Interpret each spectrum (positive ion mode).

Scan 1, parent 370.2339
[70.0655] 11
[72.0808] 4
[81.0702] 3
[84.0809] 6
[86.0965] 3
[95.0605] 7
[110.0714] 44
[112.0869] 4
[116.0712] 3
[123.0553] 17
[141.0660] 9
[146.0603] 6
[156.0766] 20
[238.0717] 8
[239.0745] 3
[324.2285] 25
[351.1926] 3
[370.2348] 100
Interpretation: Best ion formula, uncertain: C18H32N3O5+. It comes off at 2.6 min.
Fragment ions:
  370.2348 = C18H32N3O5+ precursor
  324.2285 = C17H30N3O3+ loss of CH2O2
  156.0766 = C6H10N3O2+
  146.0603 = C9H8NO+
  141.0660 = C6H9N2O2+
  123.0553 = C6H7N2O+
  116.0712 = C5H10NO2+
  112.0869 = C5H10N3+
  110.0714 = C5H8N3+
  95.0605 = C5H7N2+
  86.0965 = C5H12N+
  84.0809 = C5H10N+
  81.0702 = C6H9+
  72.0808 = C4H10N+
  70.0655 = C4H8N+

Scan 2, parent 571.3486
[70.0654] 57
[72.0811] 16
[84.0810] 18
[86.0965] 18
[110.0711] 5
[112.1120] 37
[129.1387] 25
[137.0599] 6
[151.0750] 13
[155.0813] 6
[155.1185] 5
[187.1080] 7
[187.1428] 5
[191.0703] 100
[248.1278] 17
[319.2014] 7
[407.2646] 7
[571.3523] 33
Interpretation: C31H47N4O6+; most likely C31H46N4O6 as [M+H]+. No structure assigned. It comes off at 2.6 min.
Fragment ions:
  571.3523 = C31H47N4O6+ precursor
  407.2646 = C21H35N4O4+
  319.2014 = C18H27N2O3+
  248.1278 = C14H18NO3+
  191.0703 = C11H11O3+
  187.1080 = C8H15N2O3+
  155.1185 = C8H15N2O+
  155.0813 = C7H11N2O2+
  151.0750 = C9H11O2+
  137.0599 = C8H9O2+
  129.1387 = C7H17N2+
  112.1120 = C7H14N+
  110.0711 = C5H8N3+
  86.0965 = C5H12N+
  84.0810 = C5H10N+
  72.0811 = C4H10N+
  70.0654 = C4H8N+

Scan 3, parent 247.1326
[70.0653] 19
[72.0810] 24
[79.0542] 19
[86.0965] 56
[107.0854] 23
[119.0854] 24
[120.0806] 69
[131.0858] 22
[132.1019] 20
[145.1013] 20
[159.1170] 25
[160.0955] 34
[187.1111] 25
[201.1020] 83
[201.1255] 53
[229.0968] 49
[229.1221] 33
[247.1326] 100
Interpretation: Mass differences fit H2O to 229.1221, C2H4O2 to 187.1111. Fragments with one fitting formula: 159.1170 C12H15+, 145.1013 C11H13+, 131.0858 C10H11+, 119.0854 C9H11+, 107.0854 C8H11+, 86.0965 C5H12N+, 79.0542 C6H7+, 72.0810 C4H10N+, 70.0653 C4H8N+. Possible markers: 86.0965 (leucine or isoleucine immonium), 70.0653 (proline immonium). It comes off at 2.9 min.

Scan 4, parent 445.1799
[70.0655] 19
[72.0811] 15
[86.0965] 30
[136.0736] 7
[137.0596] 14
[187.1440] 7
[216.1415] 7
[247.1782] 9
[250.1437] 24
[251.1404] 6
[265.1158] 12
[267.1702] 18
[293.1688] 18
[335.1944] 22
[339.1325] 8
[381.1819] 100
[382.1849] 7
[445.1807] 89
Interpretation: C18H34N2NaO5S2+; most likely C18H34N2O5S2 as [M+Na]+. No structure assigned. Likely class: Carboxylic acids and derivatives. Another ion of the same compound would help confirm this. It comes off at 2.9 min.
Fragment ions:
  445.1807 = C18H34N2NaO5S2+ precursor
  381.1819 = C17H30N2NaO4S+ loss of CH4OS
  335.1944 = C16H28N2NaO4+
  293.1688 = C16H25N2OS+
  267.1702 = C14H23N2O3+
  265.1158 = C11H18N2NaO4+
  247.1782 = C13H24N2NaO+
  216.1415 = C11H22NOS+
  187.1440 = C9H19N2O2+
  137.0596 = C8H9O2+
  136.0736 = C6H11NNaO+
  86.0965 = C5H12N+
  72.0811 = C4H10N+
  70.0655 = C4H8N+

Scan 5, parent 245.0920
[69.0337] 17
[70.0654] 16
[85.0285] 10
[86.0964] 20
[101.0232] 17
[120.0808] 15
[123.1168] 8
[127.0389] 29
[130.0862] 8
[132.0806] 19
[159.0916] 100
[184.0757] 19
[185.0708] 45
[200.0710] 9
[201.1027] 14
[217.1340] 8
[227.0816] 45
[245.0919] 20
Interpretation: Best ion formula, uncertain: C13H13N2O3+. This scan alone may not settle the call. It comes off at 2.9 min.
Fragment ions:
  245.0919 = C13H13N2O3+ precursor
  227.0816 = C13H11N2O2+ loss of H2O
  201.1027 = C12H13N2O+ loss of CO2
  200.0710 = C12H10NO2+ loss of CH3NO
  185.0708 = C11H9N2O+ loss of C2H4O2
  184.0757 = C12H10NO+ loss of CH3NO2
  159.0916 = C10H11N2+ loss of C3H2O3
  132.0806 = C9H10N+
  127.0389 = C6H7O3+
  120.0808 = C8H10N+
  101.0232 = C4H5O3+
  85.0285 = C4H5O2+
  70.0654 = C4H8N+
  69.0337 = C4H5O+

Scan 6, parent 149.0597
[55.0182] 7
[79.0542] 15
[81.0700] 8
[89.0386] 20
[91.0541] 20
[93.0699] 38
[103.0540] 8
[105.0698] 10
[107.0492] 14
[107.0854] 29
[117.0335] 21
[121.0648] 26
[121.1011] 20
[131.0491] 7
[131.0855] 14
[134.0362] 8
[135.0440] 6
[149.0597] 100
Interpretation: Best ion formula, uncertain: C9H9O2+. It comes off at 2.9 min.
Fragment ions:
  149.0597 = C9H9O2+ precursor
  135.0440 = C8H7O2+ loss of CH2
  134.0362 = C8H6O2+•
  131.0491 = C9H7O+ loss of H2O
  121.0648 = C8H9O+ loss of CO
  117.0335 = C8H5O+ loss of CH4O
  107.0492 = C7H7O+ loss of C2H2O
  105.0698 = C8H9+ loss of CO2
  103.0540 = C8H7+ loss of CH2O2
  93.0699 = C7H9+ loss of C2O2
  91.0541 = C7H7+ loss of C2H2O2
  89.0386 = C7H5+ loss of C2H4O2
  79.0542 = C6H7+ loss of C3H2O2
  55.0182 = C3H3O+ loss of C6H6O

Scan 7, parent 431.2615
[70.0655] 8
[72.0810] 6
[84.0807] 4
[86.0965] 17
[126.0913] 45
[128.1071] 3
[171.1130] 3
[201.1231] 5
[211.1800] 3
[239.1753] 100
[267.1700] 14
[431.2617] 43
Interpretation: Fragments with one fitting formula: 126.0913 C7H12NO+, 86.0965 C5H12N+, 72.0810 C4H10N+, 70.0655 C4H8N+. Possible markers: 86.0965 (leucine or isoleucine immonium). It comes off at 2.9 min.

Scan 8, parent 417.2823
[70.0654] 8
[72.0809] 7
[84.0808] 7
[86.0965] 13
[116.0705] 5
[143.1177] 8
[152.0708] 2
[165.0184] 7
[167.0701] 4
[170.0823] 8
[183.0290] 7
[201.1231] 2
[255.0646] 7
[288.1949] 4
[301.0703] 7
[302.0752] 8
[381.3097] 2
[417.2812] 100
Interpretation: Fragments with one fitting formula: 152.0708 C8H10NO2+, 143.1177 C7H15N2O+, 116.0705 C5H10NO2+, 86.0965 C5H12N+, 84.0808 C5H10N+, 72.0809 C4H10N+, 70.0654 C4H8N+. Possible markers: 86.0965 (leucine or isoleucine immonium), 84.0808 (lysine or pipecolate immonium), 70.0654 (proline immonium). It comes off at 2.9 min.

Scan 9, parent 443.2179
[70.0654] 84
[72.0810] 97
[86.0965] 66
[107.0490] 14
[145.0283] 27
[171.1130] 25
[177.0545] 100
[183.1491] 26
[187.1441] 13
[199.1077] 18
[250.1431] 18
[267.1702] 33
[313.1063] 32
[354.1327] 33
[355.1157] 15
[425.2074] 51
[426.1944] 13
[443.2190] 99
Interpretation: Composition C24H31N2O6+; not identified further. This scan alone may not settle the call. It comes off at 2.9 min.
Fragment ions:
  443.2190 = C24H31N2O6+ precursor
  425.2074 = C24H29N2O5+ loss of H2O
  354.1327 = C20H20NO5+ loss of C4H11NO
  313.1063 = C18H17O5+
  267.1702 = C14H23N2O3+
  250.1431 = C14H20NO3+
  199.1077 = C9H15N2O3+
  187.1441 = C9H19N2O2+
  183.1491 = C10H19N2O+
  177.0545 = C10H9O3+
  171.1130 = C8H15N2O2+
  145.0283 = C9H5O2+
  107.0490 = C7H7O+
  86.0965 = C5H12N+
  72.0810 = C4H10N+
  70.0654 = C4H8N+

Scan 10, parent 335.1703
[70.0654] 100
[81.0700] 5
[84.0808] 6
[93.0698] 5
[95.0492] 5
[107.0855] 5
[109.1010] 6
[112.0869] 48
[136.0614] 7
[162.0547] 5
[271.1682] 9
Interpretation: Best ion formula, uncertain: C16H23N4O4+. It comes off at 3.0 min.
Fragment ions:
  162.0547 = C9H8NO2+
  112.0869 = C5H10N3+
  109.1010 = C8H13+
  107.0855 = C8H11+
  95.0492 = C6H7O+
  93.0698 = C7H9+
  84.0808 = C5H10N+
  81.0700 = C6H9+
  70.0654 = C4H8N+

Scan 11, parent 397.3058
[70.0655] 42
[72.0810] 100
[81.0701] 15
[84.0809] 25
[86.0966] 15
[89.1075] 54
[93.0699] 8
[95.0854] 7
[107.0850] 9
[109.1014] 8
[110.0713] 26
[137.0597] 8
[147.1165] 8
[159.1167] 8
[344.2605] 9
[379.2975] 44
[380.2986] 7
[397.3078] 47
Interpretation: C22H41N2O4+; most likely C22H40N2O4 as [M+H]+. No structure assigned. It comes off at 3.0 min.
Fragment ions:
  397.3078 = C22H41N2O4+ precursor
  159.1167 = C12H15+
  147.1165 = C11H15+
  137.0597 = C8H9O2+
  109.1014 = C8H13+
  107.0850 = C8H11+
  95.0854 = C7H11+
  93.0699 = C7H9+
  89.1075 = C4H13N2+
  86.0966 = C5H12N+
  84.0809 = C5H10N+
  81.0701 = C6H9+
  72.0810 = C4H10N+
  70.0655 = C4H8N+

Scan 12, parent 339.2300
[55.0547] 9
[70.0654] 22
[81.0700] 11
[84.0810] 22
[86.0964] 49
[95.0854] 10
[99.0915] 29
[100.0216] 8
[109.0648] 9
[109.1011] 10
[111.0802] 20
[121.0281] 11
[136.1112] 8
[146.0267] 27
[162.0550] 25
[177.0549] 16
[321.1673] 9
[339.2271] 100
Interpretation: Fragments with one fitting formula: 111.0802 C7H11O+, 109.1011 C8H13+, 109.0648 C7H9O+, 99.0915 C5H11N2+, 95.0854 C7H11+, 86.0964 C5H12N+, 84.0810 C5H10N+, 81.0700 C6H9+, 70.0654 C4H8N+, 55.0547 C4H7+. Possible markers: 86.0964 (leucine or isoleucine immonium), 84.0810 (lysine or pipecolate immonium), 70.0654 (proline immonium). It comes off at 3.2 min.

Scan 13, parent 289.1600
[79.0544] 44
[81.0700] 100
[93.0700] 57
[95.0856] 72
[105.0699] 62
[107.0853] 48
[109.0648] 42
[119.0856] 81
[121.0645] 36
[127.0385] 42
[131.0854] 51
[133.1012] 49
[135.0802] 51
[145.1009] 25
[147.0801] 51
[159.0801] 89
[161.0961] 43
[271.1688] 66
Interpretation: Fragments with one fitting formula: 145.1009 C11H13+, 135.0802 C9H11O+, 131.0854 C10H11+, 121.0645 C8H9O+, 119.0856 C9H11+, 109.0648 C7H9O+, 107.0853 C8H11+, 105.0699 C8H9+, 95.0856 C7H11+, 93.0700 C7H9+, 81.0700 C6H9+, 79.0544 C6H7+. It comes off at 3.3 min.

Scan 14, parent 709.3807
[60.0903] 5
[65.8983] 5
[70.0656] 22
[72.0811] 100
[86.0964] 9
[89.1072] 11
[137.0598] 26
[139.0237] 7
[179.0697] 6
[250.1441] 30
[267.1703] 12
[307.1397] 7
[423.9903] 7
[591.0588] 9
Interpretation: Fragments with one fitting formula: 137.0598 C8H9O2+, 89.1072 C4H13N2+, 86.0964 C5H12N+, 72.0811 C4H10N+, 70.0656 C4H8N+. Possible markers: 70.0656 (proline immonium). It comes off at 3.4 min.

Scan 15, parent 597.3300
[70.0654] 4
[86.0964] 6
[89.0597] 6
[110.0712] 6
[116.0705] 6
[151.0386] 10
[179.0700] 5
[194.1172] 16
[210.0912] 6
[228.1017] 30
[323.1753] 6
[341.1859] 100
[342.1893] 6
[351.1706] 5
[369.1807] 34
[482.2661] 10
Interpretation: Fragments with one fitting formula: 116.0705 C5H10NO2+, 110.0712 C5H8N3+, 89.0597 C4H9O2+, 86.0964 C5H12N+. It comes off at 3.4 min.

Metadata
Species: Homo sapiens
MS platform: Q Exactive
Preparation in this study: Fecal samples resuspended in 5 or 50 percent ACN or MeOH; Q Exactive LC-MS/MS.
Material: feces
Extract: 5% acetonitrile
Dataset: Fecal characterization test dataset
Keywords: feces
Accession: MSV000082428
